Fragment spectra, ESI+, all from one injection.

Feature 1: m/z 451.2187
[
mz: 187.1077, int: 100 (C8H15N2O3+)
mz: 197.0921, int: 14 (C9H13N2O3+)
mz: 268.1293, int: 3
mz: 286.1396, int: 10 (C12H20N3O5+)
]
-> Tentative composition C21H31N4O7+. Retention time: 33 s.

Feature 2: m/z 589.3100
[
mz: 86.0955, int: 8 (C5H12N+)
mz: 115.0866, int: 5 (C5H11N2O+)
mz: 127.0867, int: 9
mz: 155.0814, int: 7
mz: 158.0926, int: 7 (C6H12N3O2+)
mz: 175.1190, int: 6 (C6H15N4O2+)
mz: 180.1018, int: 6
mz: 187.1081, int: 5 (C8H15N2O3+)
mz: 212.1399, int: 5 (C10H18N3O2+)
mz: 215.1141, int: 6 (C8H15N4O3+)
mz: 255.1451, int: 17
mz: 312.1661, int: 15 (C13H22N5O4+)
mz: 329.1932, int: 5
mz: 395.2040, int: 5 (C17H27N6O5+)
mz: 455.2362, int: 18 (C18H31N8O6+)
mz: 508.2874, int: 5 (C23H38N7O6+)
mz: 525.3144, int: 100 (C23H41N8O6+)
mz: 589.3134, int: 79 (C24H45N8O7S+ (precursor))
]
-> Tentative composition C24H45N8O7S+. Retention time: 34 s.

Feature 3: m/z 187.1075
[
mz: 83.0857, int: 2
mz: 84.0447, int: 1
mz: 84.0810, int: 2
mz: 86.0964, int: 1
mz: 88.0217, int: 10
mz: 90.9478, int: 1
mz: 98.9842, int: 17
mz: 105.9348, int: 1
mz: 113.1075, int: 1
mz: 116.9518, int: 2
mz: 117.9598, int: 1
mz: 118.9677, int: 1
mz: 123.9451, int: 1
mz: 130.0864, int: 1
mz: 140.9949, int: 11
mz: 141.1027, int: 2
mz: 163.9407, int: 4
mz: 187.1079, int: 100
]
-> The ion is C8H15N2O3+. May be an in-source fragment. Retention time: 34 s.

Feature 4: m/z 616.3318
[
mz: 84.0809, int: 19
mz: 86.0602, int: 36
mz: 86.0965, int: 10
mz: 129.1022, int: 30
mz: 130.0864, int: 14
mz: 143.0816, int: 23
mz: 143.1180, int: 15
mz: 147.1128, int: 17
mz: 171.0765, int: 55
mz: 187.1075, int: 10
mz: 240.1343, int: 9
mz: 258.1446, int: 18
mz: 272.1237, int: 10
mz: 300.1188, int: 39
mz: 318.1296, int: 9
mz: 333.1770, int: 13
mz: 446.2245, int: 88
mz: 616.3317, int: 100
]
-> By mass alone: 171.0765 C7H11N2O3+, 147.1128 C6H15N2O2+, 143.1180 C7H15N2O+, 143.0816 C6H11N2O2+, 130.0864 C6H12NO2+, 129.1022 C6H13N2O+, 86.0965 C5H12N+, 86.0602 C4H8NO+, 84.0809 C5H10N+. Possible markers: 84.0809 (lysine or pipecolate immonium). No formula scored well. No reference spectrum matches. Retention time: 34 s.

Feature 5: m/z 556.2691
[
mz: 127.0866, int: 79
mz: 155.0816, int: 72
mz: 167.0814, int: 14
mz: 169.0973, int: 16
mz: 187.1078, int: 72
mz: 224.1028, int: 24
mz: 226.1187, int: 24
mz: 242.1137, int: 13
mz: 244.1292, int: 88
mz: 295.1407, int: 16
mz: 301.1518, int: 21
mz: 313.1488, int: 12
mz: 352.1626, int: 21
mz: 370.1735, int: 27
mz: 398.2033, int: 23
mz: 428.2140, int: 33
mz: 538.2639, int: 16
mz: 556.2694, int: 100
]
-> By mass alone: 169.0973 C8H13N2O2+. Tentative formulas, best first: C26H42N3O8S+, score 0.12. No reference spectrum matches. Retention time: 34 s.

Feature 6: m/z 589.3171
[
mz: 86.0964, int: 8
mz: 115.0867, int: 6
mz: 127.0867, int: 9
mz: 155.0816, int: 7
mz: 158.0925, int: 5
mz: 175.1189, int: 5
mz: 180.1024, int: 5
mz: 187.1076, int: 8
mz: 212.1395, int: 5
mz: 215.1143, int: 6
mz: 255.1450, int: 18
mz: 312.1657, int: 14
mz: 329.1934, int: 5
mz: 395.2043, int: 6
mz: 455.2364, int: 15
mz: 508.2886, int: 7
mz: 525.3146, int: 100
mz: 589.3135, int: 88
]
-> By mass alone: 158.0925 C6H12N3O2+, 115.0867 C5H11N2O+, 86.0964 C5H12N+. No formula scored well. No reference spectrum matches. Retention time: 35 s.

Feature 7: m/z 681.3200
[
mz: 86.0601, int: 21 (C4H8NO+)
mz: 114.0552, int: 7 (C5H8NO2+)
mz: 127.0866, int: 40
mz: 142.0497, int: 8 (C6H8NO3+)
mz: 155.0815, int: 26
mz: 171.0764, int: 31 (C7H11N2O3+)
mz: 189.0870, int: 53 (C7H13N2O4+)
mz: 211.1079, int: 14 (C10H15N2O3+)
mz: 260.1237, int: 15 (C10H18N3O5+)
mz: 268.1292, int: 21 (C12H18N3O4+)
mz: 286.1395, int: 96 (C12H20N3O5+)
mz: 357.1770, int: 20
mz: 378.1773, int: 7
mz: 396.1891, int: 10 (C17H26N5O6+)
mz: 456.2088, int: 19 (C19H30N5O8+)
mz: 493.2390, int: 9
mz: 553.2620, int: 100 (C24H37N6O9+)
mz: 681.3212, int: 54 (C29H45N8O11+ (precursor))
]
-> Likely formula C29H44N8O11 ([M+H]+, ion C29H45N8O11+). Retention time: 35 s.

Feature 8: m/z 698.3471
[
mz: 86.0602, int: 13 (C4H8NO+)
mz: 101.0710, int: 12 (C4H9N2O+)
mz: 115.0866, int: 13 (C5H11N2O+)
mz: 127.0866, int: 11
mz: 155.0816, int: 13
mz: 157.0973, int: 11 (C7H13N2O2+)
mz: 171.0765, int: 21 (C7H11N2O3+)
mz: 186.0876, int: 10 (C7H12N3O3+)
mz: 187.0716, int: 11 (C7H11N2O4+)
mz: 187.1077, int: 24 (C8H15N2O3+)
mz: 204.0981, int: 12 (C7H14N3O4+)
mz: 226.1188, int: 31 (C10H16N3O3+)
mz: 284.1240, int: 17 (C12H18N3O5+)
mz: 285.1557, int: 10
mz: 301.1503, int: 56
mz: 396.1877, int: 13
mz: 471.2199, int: 100 (C19H31N6O8+)
mz: 698.3464, int: 26 (C29H48N9O11+ (precursor))
]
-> Likely formula C29H47N9O11 ([M+H]+, ion C29H48N9O11+). Retention time: 36 s.

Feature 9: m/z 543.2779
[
mz: 86.0600, int: 8 (C4H8NO+)
mz: 127.0866, int: 5
mz: 143.1181, int: 10 (C7H15N2O+)
mz: 147.0763, int: 14 (C5H11N2O3+)
mz: 155.0817, int: 5
mz: 171.0767, int: 4 (C7H11N2O3+)
mz: 187.1078, int: 100 (C8H15N2O3+)
mz: 189.0876, int: 5
mz: 189.1233, int: 6 (C8H17N2O3+)
mz: 203.1018, int: 5
mz: 238.1189, int: 4 (C11H16N3O3+)
mz: 244.1291, int: 5 (C10H18N3O4+)
mz: 266.1137, int: 43 (C12H16N3O4+)
mz: 309.1555, int: 15
mz: 337.1503, int: 11
mz: 355.1614, int: 32 (C15H23N4O6+)
mz: 357.1781, int: 15 (C15H25N4O6+)
mz: 373.1722, int: 6 (C15H25N4O7+)
]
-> Tentative composition C23H39N6O9+. The call may need more than this one scan. Retention time: 38 s.

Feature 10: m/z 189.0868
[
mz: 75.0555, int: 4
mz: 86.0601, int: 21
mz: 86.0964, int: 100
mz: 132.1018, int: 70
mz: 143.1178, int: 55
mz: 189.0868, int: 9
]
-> Likely formula C7H12N2O4 ([M+H]+, ion C7H13N2O4+). Much of the strong signal is not assigned to this ion. Retention time: 39 s.

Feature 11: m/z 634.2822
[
mz: 127.0866, int: 6
mz: 155.0816, int: 8
mz: 166.0863, int: 11 (C9H12NO2+)
mz: 169.0970, int: 4 (C8H13N2O2+)
mz: 189.0870, int: 3
mz: 226.1189, int: 6 (C10H16N3O3+)
mz: 283.1393, int: 3
mz: 331.1613, int: 4
mz: 370.1713, int: 3
mz: 388.1830, int: 10
mz: 405.1749, int: 2
mz: 422.1646, int: 5
mz: 476.2108, int: 2
mz: 519.2176, int: 12 (C21H32N6NaO8+)
mz: 563.2432, int: 11 (C23H36N6NaO9+)
mz: 590.2539, int: 9 (C24H37N7NaO9+)
mz: 616.2744, int: 3
mz: 634.2814, int: 100 (C26H41N7NaO10+ (precursor))
]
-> Likely formula C26H41N7O10 ([M+Na]+, ion C26H41N7NaO10+). Another ion of the same compound would help confirm this. Retention time: 40 s.

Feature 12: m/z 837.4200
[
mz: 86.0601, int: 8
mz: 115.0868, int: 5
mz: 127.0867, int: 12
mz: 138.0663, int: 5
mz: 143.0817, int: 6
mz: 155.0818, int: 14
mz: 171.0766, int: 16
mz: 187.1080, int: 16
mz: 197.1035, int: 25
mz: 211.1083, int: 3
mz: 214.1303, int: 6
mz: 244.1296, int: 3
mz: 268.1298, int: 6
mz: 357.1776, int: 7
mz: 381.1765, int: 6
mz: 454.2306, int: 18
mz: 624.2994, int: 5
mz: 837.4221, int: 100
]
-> By mass alone: 171.0766 C7H11N2O3+, 143.0817 C6H11N2O2+, 138.0663 C6H8N3O+, 115.0868 C5H11N2O+, 86.0601 C4H8NO+. No formula scored well. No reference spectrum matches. Retention time: 40 s.

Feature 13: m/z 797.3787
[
mz: 86.0602, int: 17 (C4H8NO+)
mz: 127.0866, int: 14
mz: 130.0501, int: 6 (C5H8NO3+)
mz: 143.0816, int: 6 (C6H11N2O2+)
mz: 147.0764, int: 29 (C5H11N2O3+)
mz: 155.0816, int: 32
mz: 171.0765, int: 19 (C7H11N2O3+)
mz: 226.1184, int: 6 (C10H16N3O3+)
mz: 227.1028, int: 7 (C10H15N2O4+)
mz: 244.1293, int: 100 (C10H18N3O4+)
mz: 254.1134, int: 10 (C11H16N3O4+)
mz: 272.1238, int: 10 (C11H18N3O5+)
mz: 301.1505, int: 26
mz: 372.1884, int: 7
mz: 398.2034, int: 89
mz: 639.3102, int: 15
mz: 669.3196, int: 22
mz: 797.3791, int: 24 (C33H53N10O13+ (precursor))
]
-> Likely formula C33H52N10O13 ([M+H]+, ion C33H53N10O13+). Retention time: 41 s.

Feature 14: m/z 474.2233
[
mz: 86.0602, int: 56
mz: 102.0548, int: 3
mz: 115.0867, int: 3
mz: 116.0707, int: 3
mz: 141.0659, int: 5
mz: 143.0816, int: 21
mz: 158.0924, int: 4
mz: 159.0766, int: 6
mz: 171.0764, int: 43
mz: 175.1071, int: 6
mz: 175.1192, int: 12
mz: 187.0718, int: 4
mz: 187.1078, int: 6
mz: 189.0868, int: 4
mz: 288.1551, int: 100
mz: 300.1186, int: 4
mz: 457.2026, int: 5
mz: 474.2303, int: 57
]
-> Tentative formulas, best first: C24H32N3O7+, score 0.68. If right, neutral C24H31N3O7, [M+H]+. If C24H32N3O7+: fragments: 288.1551 C12H22N3O5+, 187.1078 C8H15N2O3+, 175.1071 C7H15N2O3+, 171.0764 C7H11N2O3+, 159.0766 C6H11N2O3+, 143.0816 C6H11N2O2+, 141.0659 C6H9N2O2+, 86.0602 C4H8NO+. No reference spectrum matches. Retention time: 41 s.

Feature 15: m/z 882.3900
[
mz: 84.0447, int: 10 (C4H6NO+)
mz: 86.0602, int: 8 (C4H8NO+)
mz: 101.0709, int: 11 (C4H9N2O+)
mz: 127.0865, int: 25
mz: 155.0816, int: 30
mz: 187.0715, int: 8 (C7H11N2O4+)
mz: 189.0871, int: 68 (C7H13N2O4+)
mz: 226.1191, int: 10 (C10H16N3O3+)
mz: 266.1140, int: 19
mz: 283.1398, int: 8
mz: 286.1395, int: 100 (C12H20N3O5+)
mz: 337.1508, int: 12
mz: 394.1722, int: 16
mz: 451.1937, int: 8
mz: 511.2515, int: 13
mz: 568.2735, int: 10
mz: 597.2615, int: 13
mz: 882.3988, int: 16 (C36H56N11O15+ (precursor))
]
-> Tentative composition C36H56N11O15+. Retention time: 43 s.

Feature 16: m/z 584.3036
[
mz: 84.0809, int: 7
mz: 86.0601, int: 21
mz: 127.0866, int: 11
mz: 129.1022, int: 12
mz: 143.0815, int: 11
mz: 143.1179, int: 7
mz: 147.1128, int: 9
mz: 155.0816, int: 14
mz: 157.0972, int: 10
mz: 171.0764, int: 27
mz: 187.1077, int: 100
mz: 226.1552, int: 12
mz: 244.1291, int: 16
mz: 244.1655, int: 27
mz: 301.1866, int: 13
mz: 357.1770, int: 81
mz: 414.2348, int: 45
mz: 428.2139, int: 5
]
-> By mass alone: 171.0764 C7H11N2O3+, 157.0972 C7H13N2O2+, 147.1128 C6H15N2O2+, 143.1179 C7H15N2O+, 143.0815 C6H11N2O2+, 129.1022 C6H13N2O+, 86.0601 C4H8NO+, 84.0809 C5H10N+. Tentative formulas, best first: C25H42N7O9+, score 0.16. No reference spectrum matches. Retention time: 44 s.

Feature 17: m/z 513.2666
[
mz: 86.0602, int: 9 (C4H8NO+)
mz: 127.0866, int: 100
mz: 155.0815, int: 61
mz: 169.1334, int: 4 (C9H17N2O+)
mz: 171.0764, int: 12 (C7H11N2O3+)
mz: 203.1026, int: 17 (C8H15N2O4+)
mz: 236.1395, int: 5 (C12H18N3O2+)
mz: 242.1136, int: 14 (C10H16N3O4+)
mz: 260.1239, int: 14 (C10H18N3O5+)
mz: 268.1289, int: 6 (C12H18N3O4+)
mz: 311.1702, int: 5
mz: 325.1501, int: 4 (C14H21N4O5+)
mz: 359.1925, int: 12 (C15H27N4O6+)
mz: 368.1926, int: 5 (C16H26N5O5+)
mz: 396.1878, int: 22 (C17H26N5O6+)
mz: 456.2444, int: 4 (C20H34N5O7+)
mz: 495.2559, int: 5 (C22H35N6O7+)
mz: 513.2658, int: 35 (C22H37N6O8+ (precursor))
]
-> Likely CC(C)C(NC(=O)C1CCCN1C(=O)CN)C(=O)NCC(=O)N1CCCC1C(=O)NC(CO)C(=O)O or a close isomer (C22H36N6O8, [M+H]+). Class: Polypeptides. Retention time: 45 s.
Structure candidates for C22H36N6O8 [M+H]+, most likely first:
- CC(C)C(NC(=O)C1CCCN1C(=O)CN)C(=O)NCC(=O)N1CCCC1C(=O)NC(CO)C(=O)O 0.70
- none of these 0.30

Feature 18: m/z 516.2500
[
mz: 127.0867, int: 34
mz: 155.0816, int: 47
mz: 166.0534, int: 31 (C5H12NO3S+)
mz: 167.0816, int: 4 (C8H11N2O2+)
mz: 169.1337, int: 24 (C9H17N2O+)
mz: 187.1080, int: 5 (C8H15N2O3+)
mz: 197.1286, int: 14 (C10H17N2O2+)
mz: 199.1078, int: 38 (C9H15N2O3+)
mz: 245.0958, int: 6
mz: 256.1289, int: 16 (C11H18N3O4+)
mz: 263.1060, int: 90
mz: 320.1273, int: 49
mz: 353.1819, int: 16 (C16H25N4O5+)
mz: 399.1685, int: 5 (C17H27N4O5S+)
mz: 417.1805, int: 67 (C17H29N4O6S+)
mz: 452.2507, int: 27 (C21H34N5O6+)
mz: 498.2390, int: 3
mz: 516.2486, int: 100 (C22H38N5O7S+ (precursor))
]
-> Likely formula C22H37N5O7S ([M+H]+, ion C22H38N5O7S+). Retention time: 45 s.

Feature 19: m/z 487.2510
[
mz: 84.0445, int: 4 (C4H6NO+)
mz: 86.0602, int: 30 (C4H8NO+)
mz: 86.0965, int: 5 (C5H12N+)
mz: 101.0709, int: 5 (C4H9N2O+)
mz: 130.0499, int: 20 (C5H8NO3+)
mz: 143.0816, int: 15 (C6H11N2O2+)
mz: 143.1179, int: 9 (C7H15N2O+)
mz: 147.0764, int: 47 (C5H11N2O3+)
mz: 170.0448, int: 6 (C7H8NO4+)
mz: 171.0765, int: 20 (C7H11N2O3+)
mz: 187.0713, int: 12 (C7H11N2O4+)
mz: 187.1075, int: 3
mz: 204.0980, int: 27 (C7H14N3O4+)
mz: 299.1348, int: 3
mz: 300.1187, int: 6 (C12H18N3O6+)
mz: 317.1454, int: 100 (C12H21N4O6+)
]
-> Likely formula C20H34N6O8 ([M+H]+, ion C20H35N6O8+). Class: Carboxylic acids and derivatives. A better scan would help confirm this. Retention time: 46 s.

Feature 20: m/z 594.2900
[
mz: 86.0602, int: 13 (C4H8NO+)
mz: 127.0866, int: 98
mz: 143.0816, int: 5 (C6H11N2O2+)
mz: 155.0816, int: 49
mz: 167.0813, int: 4 (C8H11N2O2+)
mz: 171.0764, int: 20 (C7H11N2O3+)
mz: 173.0921, int: 48 (C7H13N2O3+)
mz: 183.0763, int: 8 (C8H11N2O3+)
mz: 228.0977, int: 5 (C9H14N3O4+)
mz: 250.1187, int: 15 (C12H16N3O3+)
mz: 268.1291, int: 16 (C12H18N3O4+)
mz: 270.1447, int: 100 (C12H20N3O4+)
mz: 325.1510, int: 14
mz: 404.1936, int: 4
mz: 422.2030, int: 19 (C19H28N5O6+)
mz: 440.2135, int: 17 (C19H30N5O7+)
mz: 537.2650, int: 8 (C24H37N6O8+)
mz: 594.2887, int: 77 (C26H40N7O9+ (precursor))
]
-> [M+H]+ of C26H39N7O9; a weak lead is NCC(=O)N1CCCC1C(=O)N1CC(O)CC1C(=O)NCC(=O)N1CCCC1C(=O)N1CC(O)CC1C(=O)NCC=O or something close to it. Retention time: 47 s.

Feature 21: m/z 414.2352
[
mz: 84.0809, int: 5 (C5H10N+)
mz: 86.0601, int: 6 (C4H8NO+)
mz: 127.0866, int: 70
mz: 129.1022, int: 8 (C6H13N2O+)
mz: 143.1179, int: 26 (C7H15N2O+)
mz: 155.0815, int: 73
mz: 171.0764, int: 6 (C7H11N2O3+)
mz: 171.1129, int: 11 (C8H15N2O2+)
mz: 187.1077, int: 85 (C8H15N2O3+)
mz: 226.1194, int: 6 (C10H16N3O3+)
mz: 226.1548, int: 7 (C11H20N3O2+)
mz: 227.1027, int: 7 (C10H15N2O4+)
mz: 244.1292, int: 100 (C10H18N3O4+)
mz: 244.1654, int: 16 (C11H22N3O3+)
mz: 301.1865, int: 9 (C13H25N4O4+)
mz: 353.1822, int: 12 (C16H25N4O5+)
mz: 396.2245, int: 10 (C18H30N5O5+)
mz: 414.2349, int: 58 (C18H32N5O6+ (precursor))
]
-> Likely CC(N)C(=O)NC(C(=O)NCC(=O)N1CCCC1C(=O)NC(C)C(=O)O)C(C)C or a close isomer (C18H31N5O6, [M+H]+). Class: Polypeptides. Retention time: 47 s.
Structure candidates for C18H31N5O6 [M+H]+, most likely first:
- CC(N)C(=O)NC(C(=O)NCC(=O)N1CCCC1C(=O)NC(C)C(=O)O)C(C)C 0.72
- none of these 0.28

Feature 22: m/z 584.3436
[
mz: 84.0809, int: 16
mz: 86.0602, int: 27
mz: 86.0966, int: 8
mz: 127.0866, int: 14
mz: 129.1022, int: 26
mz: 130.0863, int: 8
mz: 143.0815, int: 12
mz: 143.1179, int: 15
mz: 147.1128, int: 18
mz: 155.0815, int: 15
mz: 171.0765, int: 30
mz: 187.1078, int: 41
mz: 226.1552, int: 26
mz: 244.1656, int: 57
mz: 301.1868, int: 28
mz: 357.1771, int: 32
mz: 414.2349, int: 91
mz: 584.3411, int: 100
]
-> By mass alone: 171.0765 C7H11N2O3+, 147.1128 C6H15N2O2+, 143.1179 C7H15N2O+, 143.0815 C6H11N2O2+, 130.0863 C6H12NO2+, 129.1022 C6H13N2O+, 86.0966 C5H12N+, 86.0602 C4H8NO+, 84.0809 C5H10N+. Possible markers: 84.0809 (lysine or pipecolate immonium). No formula scored well. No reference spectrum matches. Retention time: 49 s.

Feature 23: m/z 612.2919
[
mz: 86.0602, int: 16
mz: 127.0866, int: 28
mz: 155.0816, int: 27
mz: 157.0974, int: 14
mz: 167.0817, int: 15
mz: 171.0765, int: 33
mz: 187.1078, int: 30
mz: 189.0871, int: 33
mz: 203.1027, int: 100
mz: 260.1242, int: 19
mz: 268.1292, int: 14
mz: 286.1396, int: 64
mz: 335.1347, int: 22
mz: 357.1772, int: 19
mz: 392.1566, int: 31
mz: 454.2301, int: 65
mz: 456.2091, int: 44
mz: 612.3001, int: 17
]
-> By mass alone: 171.0765 C7H11N2O3+, 167.0817 C8H11N2O2+, 157.0974 C7H13N2O2+, 86.0602 C4H8NO+. Tentative formulas, best first: C32H42N3O9+, score 0.10. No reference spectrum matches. Retention time: 49 s.

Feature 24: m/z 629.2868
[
mz: 84.0445, int: 19 (C4H6NO+)
mz: 101.0711, int: 41 (C4H9N2O+)
mz: 127.0503, int: 17 (C5H7N2O2+)
mz: 127.0867, int: 44
mz: 155.0817, int: 70
mz: 169.1337, int: 100 (C9H17N2O+)
mz: 173.0560, int: 18 (C6H9N2O4+)
mz: 197.1289, int: 52 (C10H17N2O2+)
mz: 226.1555, int: 15 (C11H20N3O2+)
mz: 254.1500, int: 38 (C12H20N3O3+)
mz: 266.1138, int: 27
mz: 272.1604, int: 99 (C12H22N3O4+)
mz: 329.1819, int: 45
mz: 337.1871, int: 38
mz: 358.1367, int: 14 (C13H20N5O7+)
mz: 365.1837, int: 17
mz: 536.2477, int: 16 (C23H34N7O8+)
mz: 554.2560, int: 24 (C23H36N7O9+)
]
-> Likely formula C25H40N8O11 ([M+H]+, ion C25H41N8O11+). Retention time: 50 s.
Structure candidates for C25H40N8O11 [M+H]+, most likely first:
- CC(C)C(NC(=O)C1CCCN1C(=O)CNC(=O)C(CCC(N)=O)NC(=O)C(CC(=O)O)NC(=O)CN)C(=O)NCC(=O)O (in silico) 0.17
- none of these 0.83

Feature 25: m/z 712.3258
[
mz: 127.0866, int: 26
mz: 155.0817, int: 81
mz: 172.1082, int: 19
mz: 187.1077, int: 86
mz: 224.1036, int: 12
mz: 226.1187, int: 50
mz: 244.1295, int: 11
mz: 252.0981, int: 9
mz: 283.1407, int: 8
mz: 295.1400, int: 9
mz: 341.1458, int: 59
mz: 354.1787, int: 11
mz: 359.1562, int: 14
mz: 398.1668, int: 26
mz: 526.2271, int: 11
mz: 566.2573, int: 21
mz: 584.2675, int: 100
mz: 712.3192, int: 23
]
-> Tentative formulas, best first: C38H43FN7O6+, score 0.71; C28H50N5O16+, score 0.21. If right, neutral C38H42FN7O6, [M+H]+. If C38H43FN7O6+: fragments: 226.1187 C10H16N3O3+, 187.1077 C8H15N2O3+, 172.1082 C7H14N3O2+. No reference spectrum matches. Retention time: 50 s.

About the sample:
Sample origin: Bacillus
Acquired on: Q Exactive
Preparation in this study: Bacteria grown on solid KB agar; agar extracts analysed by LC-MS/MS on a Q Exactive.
Time: 48 h
Study: Pseud Bac interaction
